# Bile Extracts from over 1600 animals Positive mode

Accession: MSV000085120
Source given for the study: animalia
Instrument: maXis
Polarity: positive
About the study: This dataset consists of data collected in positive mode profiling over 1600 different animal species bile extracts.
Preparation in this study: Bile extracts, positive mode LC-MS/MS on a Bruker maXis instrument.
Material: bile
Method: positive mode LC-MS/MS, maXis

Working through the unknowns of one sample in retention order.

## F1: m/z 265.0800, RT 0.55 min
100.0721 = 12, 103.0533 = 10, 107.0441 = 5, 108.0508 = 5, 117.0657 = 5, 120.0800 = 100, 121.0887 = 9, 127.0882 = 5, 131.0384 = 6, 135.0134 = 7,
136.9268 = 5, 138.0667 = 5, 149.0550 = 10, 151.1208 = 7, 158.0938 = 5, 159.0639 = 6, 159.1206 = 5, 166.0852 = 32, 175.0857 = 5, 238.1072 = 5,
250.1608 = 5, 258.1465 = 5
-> Candidate ion formulas, none certain: C12H13N2O5+ (60% of fragment height). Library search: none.

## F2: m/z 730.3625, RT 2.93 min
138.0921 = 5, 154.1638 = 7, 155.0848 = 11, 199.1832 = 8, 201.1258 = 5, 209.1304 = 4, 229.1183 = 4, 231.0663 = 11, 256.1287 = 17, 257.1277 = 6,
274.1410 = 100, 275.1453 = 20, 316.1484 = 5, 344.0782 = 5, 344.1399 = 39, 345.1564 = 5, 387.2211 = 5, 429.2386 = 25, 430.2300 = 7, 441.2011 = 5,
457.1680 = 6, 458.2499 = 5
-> Candidate ion formulas, none certain: C35H56NO15+ (92% of fragment height). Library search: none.

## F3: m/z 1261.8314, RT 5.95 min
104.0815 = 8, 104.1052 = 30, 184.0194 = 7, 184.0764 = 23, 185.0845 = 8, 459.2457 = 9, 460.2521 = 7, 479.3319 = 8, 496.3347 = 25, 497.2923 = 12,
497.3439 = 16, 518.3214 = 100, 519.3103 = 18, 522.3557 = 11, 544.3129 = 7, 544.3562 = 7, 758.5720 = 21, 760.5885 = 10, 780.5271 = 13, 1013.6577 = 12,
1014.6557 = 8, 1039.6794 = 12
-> Fragments with one fitting formula: 104.1052 C5H14NO+, 104.0815 C3H10N3O+. Possible markers: 104.1052 (choline). No formula scored well. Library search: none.

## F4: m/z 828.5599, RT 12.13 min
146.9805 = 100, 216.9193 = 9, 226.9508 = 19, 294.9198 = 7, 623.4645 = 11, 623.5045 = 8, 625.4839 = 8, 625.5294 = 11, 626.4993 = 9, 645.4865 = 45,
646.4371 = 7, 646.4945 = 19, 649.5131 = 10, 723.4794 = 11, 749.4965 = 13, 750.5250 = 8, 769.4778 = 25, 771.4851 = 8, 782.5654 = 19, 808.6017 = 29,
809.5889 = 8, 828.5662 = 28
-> Ion formula probably C48H79NO8P+. This spectrum alone may not be enough to confirm it.
